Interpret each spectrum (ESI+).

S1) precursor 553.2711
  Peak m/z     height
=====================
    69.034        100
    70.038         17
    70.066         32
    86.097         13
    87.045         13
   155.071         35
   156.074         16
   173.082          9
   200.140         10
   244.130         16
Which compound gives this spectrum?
Ion formula probably C24H42NO13+. The selected precursor is its M+1 isotope peak. Elutes at 713 s.

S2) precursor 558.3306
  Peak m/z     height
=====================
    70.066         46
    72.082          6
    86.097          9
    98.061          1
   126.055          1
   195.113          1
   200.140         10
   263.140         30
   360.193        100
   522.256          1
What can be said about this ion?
Tentatively CC(C)C(N)C(=O)NC(C(=O)N1CCCC1C(=O)N1CCCC1C(=O)NC(Cc1ccccc1)C(=O)O)C(C)C or a related isomer (C29H43N5O6, [M+H]+). Likely class: Polypeptides. Elutes at 731 s.
Ranked candidates for C29H43N5O6 [M+H]+: CC(C)C(N)C(=O)NC(C(=O)N1CCCC1C(=O)N1CCCC1C(=O)NC(Cc1ccccc1)C(=O)O)C(C)C 45% | other 55%
Assigned peaks: 360.193: C19H26N3O4+ | 263.140: C14H19N2O3+ | 200.140: C9H18N3O2+ | 86.097: C5H12N+ | 72.082: C4H10N+ | 70.066: C4H8N+

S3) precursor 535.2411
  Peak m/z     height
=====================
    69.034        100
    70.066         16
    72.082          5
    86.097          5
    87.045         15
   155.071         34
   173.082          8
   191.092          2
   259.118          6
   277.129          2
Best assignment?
Low-mass fragments fit 173.082 C8H13O4+, 155.071 C8H11O3+, 87.045 C4H7O2+, 86.097 C5H12N+. No formula scored well. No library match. Elutes at 712 s.

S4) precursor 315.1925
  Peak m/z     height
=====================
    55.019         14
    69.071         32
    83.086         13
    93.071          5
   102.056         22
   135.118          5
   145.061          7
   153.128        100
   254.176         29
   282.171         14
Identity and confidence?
Ion C15H27N2O5+, likely [M+H]+ of C15H26N2O5; structure open. Elutes at 779 s.
Assigned peaks: 254.176: C14H24NO3+ loss of CH3NO2 | 153.128: C10H17O+ | 145.061: C5H9N2O3+ | 135.118: C10H15+ | 102.056: C4H8NO2+ | 93.071: C7H9+ | 83.086: C6H11+ | 69.071: C5H9+ | 55.019: C3H3O+

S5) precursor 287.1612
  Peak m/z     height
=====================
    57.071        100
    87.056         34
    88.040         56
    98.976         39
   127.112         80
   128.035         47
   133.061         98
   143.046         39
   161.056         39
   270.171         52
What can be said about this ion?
Ion C13H23N2O5+, likely [M+H]+ of C13H22N2O5; structure open. Likely class: Carboxylic acids and derivatives. Elutes at 781 s.
Assigned peaks: 161.056: C5H9N2O4+ | 143.046: C5H7N2O3+ | 133.061: C4H9N2O3+ | 128.035: C5H6NO3+ | 127.112: C8H15O+ | 88.040: C3H6NO2+ | 87.056: C3H7N2O+ | 57.071: C4H9+

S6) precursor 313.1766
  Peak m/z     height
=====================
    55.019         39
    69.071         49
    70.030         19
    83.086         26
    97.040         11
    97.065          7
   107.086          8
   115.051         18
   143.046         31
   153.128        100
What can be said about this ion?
Low-mass fragments fit 153.128 C10H17O+, 143.046 C5H7N2O3+, 115.051 C4H7N2O2+, 107.086 C8H11+, 97.065 C6H9O+, 97.040 C4H5N2O+, 83.086 C6H11+. No formula scored well. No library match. Elutes at 772 s.

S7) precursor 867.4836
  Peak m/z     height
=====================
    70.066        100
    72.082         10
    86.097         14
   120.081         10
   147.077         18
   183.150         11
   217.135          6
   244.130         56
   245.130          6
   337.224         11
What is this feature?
Low-mass fragments fit 147.077 C5H11N2O3+, 120.081 C8H10N+, 86.097 C5H12N+. No formula scored well. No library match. Elutes at 728 s.

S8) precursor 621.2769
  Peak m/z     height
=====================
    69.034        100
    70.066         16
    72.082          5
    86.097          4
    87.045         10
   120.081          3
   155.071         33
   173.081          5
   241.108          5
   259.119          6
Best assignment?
Low-mass fragments fit 155.071 C8H11O3+, 87.045 C4H7O2+. No formula scored well. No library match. Elutes at 751 s.

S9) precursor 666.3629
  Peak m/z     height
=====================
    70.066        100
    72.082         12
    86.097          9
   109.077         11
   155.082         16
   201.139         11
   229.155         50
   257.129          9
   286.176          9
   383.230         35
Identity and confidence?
Ion C34H48N7O7+, likely [M+H]+ of C34H47N7O7; structure open. Elutes at 722 s.
Assigned peaks: 383.230: C18H31N4O5+ | 286.176: C13H24N3O4+ | 257.129: C15H17N2O2+ | 229.155: C11H21N2O3+ | 201.139: C13H17N2+ | 155.082: C7H11N2O2+ | 109.077: C6H9N2+ | 86.097: C5H12N+ | 72.082: C4H10N+ | 70.066: C4H8N+

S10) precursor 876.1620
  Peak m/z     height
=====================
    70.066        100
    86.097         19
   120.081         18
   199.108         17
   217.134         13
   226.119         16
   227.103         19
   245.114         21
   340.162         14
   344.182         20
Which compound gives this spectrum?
Low-mass fragments fit 120.081 C8H10N+, 86.097 C5H12N+. Possible markers: 120.081 (phenylalanine immonium), 86.097 (leucine or isoleucine immonium). No formula scored well. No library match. Elutes at 769 s.

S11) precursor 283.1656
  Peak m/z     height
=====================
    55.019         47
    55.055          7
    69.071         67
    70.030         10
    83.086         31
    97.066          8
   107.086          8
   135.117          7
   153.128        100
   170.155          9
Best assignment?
Low-mass fragments fit 170.155 C10H20NO+, 153.128 C10H17O+, 135.117 C10H15+, 107.086 C8H11+, 97.066 C6H9O+, 83.086 C6H11+. No formula scored well. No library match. Elutes at 767 s.

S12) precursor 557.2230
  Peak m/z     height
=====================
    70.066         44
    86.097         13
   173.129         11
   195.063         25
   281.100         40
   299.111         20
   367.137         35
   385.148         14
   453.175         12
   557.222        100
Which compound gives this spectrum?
Low-mass fragments fit 173.129 C8H17N2O2+, 86.097 C5H12N+. Possible markers: 86.097 (leucine or isoleucine immonium). No formula scored well. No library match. Elutes at 710 s.

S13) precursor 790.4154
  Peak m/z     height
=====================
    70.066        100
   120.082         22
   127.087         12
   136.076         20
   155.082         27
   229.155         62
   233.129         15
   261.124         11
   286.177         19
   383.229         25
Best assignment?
Tentatively CCC(C)C(NC(=O)C1CCCN1C(=O)CNC(=O)C1CCCN1C(=O)C(Cc1ccccc1)NC(=O)C1CCCN1C(=O)C(N)Cc1ccc(O)cc1)C(=O)O or a related isomer (C41H55N7O9, [M+H]+). Elutes at 732 s.
Ranked candidates for C41H55N7O9 [M+H]+: CCC(C)C(NC(=O)C1CCCN1C(=O)CNC(=O)C1CCCN1C(=O)C(Cc1ccccc1)NC(=O)C1CCCN1C(=O)C(N)Cc1ccc(O)cc1)C(=O)O 69% | CC(C)CC(NC(=O)C1CCCN1C(=O)CNC(=O)C1CCCN1C(=O)C(Cc1ccccc1)NC(=O)C1CCCN1C(=O)C(N)Cc1ccc(O)cc1)C(=O)O (in silico) 3% | other 28%
Assigned peaks: 286.177: C13H24N3O4+ | 261.124: C14H17N2O3+ | 233.129: C13H17N2O2+ | 229.155: C11H21N2O3+ | 155.082: C7H11N2O2+ | 136.076: C8H10NO+ | 127.087: C6H11N2O+ | 120.082: C8H10N+ | 70.066: C4H8N+

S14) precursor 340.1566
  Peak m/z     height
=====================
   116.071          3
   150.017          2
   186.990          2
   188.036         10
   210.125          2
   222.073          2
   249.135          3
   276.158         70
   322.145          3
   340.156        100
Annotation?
Ion C15H27NNaO4S+, likely [M+Na]+ of C15H27NO4S; structure open. Likely class: Carboxylic acids and derivatives. Another ion of the same compound would help confirm this. Elutes at 780 s.
Assigned peaks: 340.156: C15H27NNaO4S+ precursor | 276.158: C14H23NNaO3+ loss of CH4OS | 188.036: C5H11NNaO3S+

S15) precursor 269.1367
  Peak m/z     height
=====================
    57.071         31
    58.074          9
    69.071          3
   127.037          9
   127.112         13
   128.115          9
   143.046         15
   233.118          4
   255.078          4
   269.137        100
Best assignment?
Low-mass fragments fit 127.112 C8H15O+. No formula scored well. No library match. Elutes at 718 s.

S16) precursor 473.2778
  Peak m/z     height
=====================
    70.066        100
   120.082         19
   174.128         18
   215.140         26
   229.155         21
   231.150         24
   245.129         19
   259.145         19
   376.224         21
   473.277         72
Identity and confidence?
Ion C25H37N4O5+, likely [M+H]+ of C25H36N4O5; structure open. Likely class: Polypeptides. This scan alone may not settle the call. Elutes at 711 s.
Ranked candidates for C25H36N4O5 [M+H]+: CCC(C)C(NC(=O)C1CCCN1C(=O)C(Cc1ccccc1)NC(=O)C1CCCN1)C(=O)O (in silico) 13% | CC(C)CC(NC(=O)C1CCCN1C(=O)C(Cc1ccccc1)NC(=O)C1CCCN1)C(=O)O (in silico) 4% | other 83%
Assigned peaks: 473.277: C25H37N4O5+ precursor | 376.224: C20H30N3O4+ loss of C5H7NO | 259.145: C15H19N2O2+ | 245.129: C14H17N2O2+ | 231.150: C14H19N2O+ | 229.155: C11H21N2O3+ | 215.140: C10H19N2O3+ | 174.128: C12H16N+ | 120.082: C8H10N+ | 70.066: C4H8N+

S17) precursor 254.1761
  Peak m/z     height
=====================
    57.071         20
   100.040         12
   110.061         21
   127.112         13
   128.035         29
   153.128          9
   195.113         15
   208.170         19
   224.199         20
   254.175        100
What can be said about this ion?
Ion formula probably C14H24NO3+. Elutes at 780 s.
Assigned peaks: 254.175: C14H24NO3+ precursor | 208.170: C13H22NO+ loss of CH2O2 | 153.128: C10H17O+ | 128.035: C5H6NO3+ | 127.112: C8H15O+ | 110.061: C6H8NO+ | 100.040: C4H6NO2+ | 57.071: C4H9+

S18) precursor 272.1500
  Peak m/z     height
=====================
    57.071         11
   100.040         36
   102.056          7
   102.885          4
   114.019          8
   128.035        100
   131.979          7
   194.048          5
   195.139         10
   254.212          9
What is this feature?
Ion formula probably C13H22NO5+. Elutes at 743 s.
Ranked candidates for C13H21NO5 [M+H]+: heptyl 3-(2,5-dioxo-1,3-oxazolidin-4-yl)propanoate, CCCCCCCOC(=O)CCC1NC(=O)OC1=O 21% | other 79%
Assigned peaks: 195.139: C12H19O2+ loss of CH3NO3 | 128.035: C5H6NO3+ | 114.019: C4H4NO3+ | 102.056: C4H8NO2+ | 100.040: C4H6NO2+ | 57.071: C4H9+

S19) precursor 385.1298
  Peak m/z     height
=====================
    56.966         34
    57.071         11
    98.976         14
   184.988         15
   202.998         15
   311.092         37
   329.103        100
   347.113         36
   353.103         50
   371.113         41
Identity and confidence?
Ion formula probably C21H21O7+. Elutes at 780 s.
Ranked candidates for C21H20O7 [M+H]+: CCC(=O)Oc1ccc2c(c1)OC(=Cc1cc(OC)c(OC)cc1OC)C2=O 7% | CCC(=O)Oc1ccc2c(c1)OC(=Cc1ccc(OC)c(OC)c1OC)C2=O 6% | other 87%
Assigned peaks: 371.113: C20H19O7+ loss of CH2 | 353.103: C20H17O6+ loss of CH4O | 347.113: C18H19O7+ loss of C3H2 | 329.103: C18H17O6+ loss of C3H4O | 311.092: C18H15O5+ loss of C3H6O2 | 57.071: C4H9+

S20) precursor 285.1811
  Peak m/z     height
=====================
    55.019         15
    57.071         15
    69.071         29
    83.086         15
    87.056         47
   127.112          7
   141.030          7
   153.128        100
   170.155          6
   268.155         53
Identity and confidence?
Ion C14H25N2O4+, likely [M+H]+ of C14H24N2O4; structure open. Elutes at 757 s.
Assigned peaks: 268.155: C14H22NO4+ loss of NH3 | 170.155: C10H20NO+ | 153.128: C10H17O+ | 141.030: C5H5N2O3+ | 127.112: C8H15O+ | 87.056: C3H7N2O+ | 83.086: C6H11+ | 69.071: C5H9+ | 57.071: C4H9+ | 55.019: C3H3O+

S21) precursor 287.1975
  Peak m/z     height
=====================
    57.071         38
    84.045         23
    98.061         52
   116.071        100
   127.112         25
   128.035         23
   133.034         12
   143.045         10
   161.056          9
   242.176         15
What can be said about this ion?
Ion C14H27N2O4+, likely [M+H]+ of C14H26N2O4; structure open. Elutes at 716 s.
Assigned peaks: 242.176: C13H24NO3+ loss of CH3NO | 161.056: C5H9N2O4+ | 143.045: C5H7N2O3+ | 128.035: C5H6NO3+ | 127.112: C8H15O+ | 116.071: C5H10NO2+ | 98.061: C5H8NO+ | 84.045: C4H6NO+ | 57.071: C4H9+

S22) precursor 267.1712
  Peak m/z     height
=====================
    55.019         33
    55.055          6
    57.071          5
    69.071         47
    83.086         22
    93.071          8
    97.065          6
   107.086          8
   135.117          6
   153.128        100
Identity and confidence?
Ion C14H23N2O3+, likely [M+H]+ of C14H22N2O3; structure open. Elutes at 774 s.
Ranked candidates for C14H22N2O3 [M+H]+: CCCCCCCC=CC(=O)NC1CC(=O)NC1=O (in silico) 13% | other 87%
Assigned peaks: 153.128: C10H17O+ | 135.117: C10H15+ | 107.086: C8H11+ | 97.065: C6H9O+ | 93.071: C7H9+ | 83.086: C6H11+ | 69.071: C5H9+ | 57.071: C4H9+ | 55.055: C4H7+ | 55.019: C3H3O+

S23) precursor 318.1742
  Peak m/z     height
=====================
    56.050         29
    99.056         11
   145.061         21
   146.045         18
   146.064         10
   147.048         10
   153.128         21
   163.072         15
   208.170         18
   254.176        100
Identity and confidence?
Ion C15H28NO4S+, likely [M+H]+ of C15H27NO4S; structure open. Likely class: Carboxylic acids and derivatives. Elutes at 773 s.
Assigned peaks: 254.176: C14H24NO3+ loss of CH4OS | 208.170: C13H22NO+ | 153.128: C10H17O+ | 147.048: C6H11O2S+ | 146.045: C5H8NO4+ | 56.050: C3H6N+

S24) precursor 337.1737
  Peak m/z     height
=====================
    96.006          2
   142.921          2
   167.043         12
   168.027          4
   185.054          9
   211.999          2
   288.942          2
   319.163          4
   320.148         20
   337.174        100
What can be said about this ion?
Losses from the precursor: NH3 to 320.148, H2O to 319.163. Ranked ion formulas (unconfirmed): C15H26N2NaO5+, score 0.34. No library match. Elutes at 757 s.

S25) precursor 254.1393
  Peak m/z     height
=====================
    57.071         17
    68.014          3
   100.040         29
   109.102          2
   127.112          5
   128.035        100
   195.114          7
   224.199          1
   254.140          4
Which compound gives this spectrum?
Ion formula probably C13H20NO4+. Elutes at 746 s.
Assigned peaks: 254.140: C13H20NO4+ precursor | 128.035: C5H6NO3+ | 127.112: C8H15O+ | 100.040: C4H6NO2+ | 57.071: C4H9+

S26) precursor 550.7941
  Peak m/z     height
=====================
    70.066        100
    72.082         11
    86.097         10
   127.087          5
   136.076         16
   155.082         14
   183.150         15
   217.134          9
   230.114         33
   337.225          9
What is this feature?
Low-mass fragments fit 155.082 C7H11N2O2+, 136.076 C8H10NO+, 127.087 C6H11N2O+. Possible markers: 136.076 (tyrosine immonium). No formula scored well. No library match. Elutes at 727 s.

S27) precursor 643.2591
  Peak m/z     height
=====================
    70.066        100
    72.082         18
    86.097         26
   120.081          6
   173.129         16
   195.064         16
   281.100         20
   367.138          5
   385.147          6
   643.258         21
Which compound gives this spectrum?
Low-mass fragments fit 173.129 C8H17N2O2+, 120.081 C8H10N+, 86.097 C5H12N+. Possible markers: 86.097 (leucine or isoleucine immonium). No formula scored well. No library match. Elutes at 748 s.

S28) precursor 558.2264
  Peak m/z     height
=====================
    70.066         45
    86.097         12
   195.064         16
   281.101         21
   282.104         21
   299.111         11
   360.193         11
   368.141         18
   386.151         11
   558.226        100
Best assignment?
Low-mass fragments fit 86.097 C5H12N+. Possible markers: 86.097 (leucine or isoleucine immonium). No formula scored well. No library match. Elutes at 713 s.

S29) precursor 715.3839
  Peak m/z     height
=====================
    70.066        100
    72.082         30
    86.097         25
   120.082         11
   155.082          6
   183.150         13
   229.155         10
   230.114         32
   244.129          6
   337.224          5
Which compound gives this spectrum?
Low-mass fragments fit 155.082 C7H11N2O2+, 120.082 C8H10N+, 86.097 C5H12N+. Possible markers: 86.097 (leucine or isoleucine immonium). No formula scored well. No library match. Elutes at 725 s.

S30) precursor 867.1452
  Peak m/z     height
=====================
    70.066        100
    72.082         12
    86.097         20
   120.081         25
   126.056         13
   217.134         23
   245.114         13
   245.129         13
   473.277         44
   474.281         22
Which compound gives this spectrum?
Low-mass fragments fit 126.056 C6H8NO2+, 120.081 C8H10N+, 86.097 C5H12N+. Possible markers: 120.081 (phenylalanine immonium), 86.097 (leucine or isoleucine immonium). No formula scored well. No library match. Elutes at 745 s.

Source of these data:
Sample origin: Pseudomonas fluorescens
MS platform: Q Exactive
Preparation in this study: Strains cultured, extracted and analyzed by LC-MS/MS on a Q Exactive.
Strain: FW300-N2E3
Data set: Tiny Earth JGI strains Batch 1
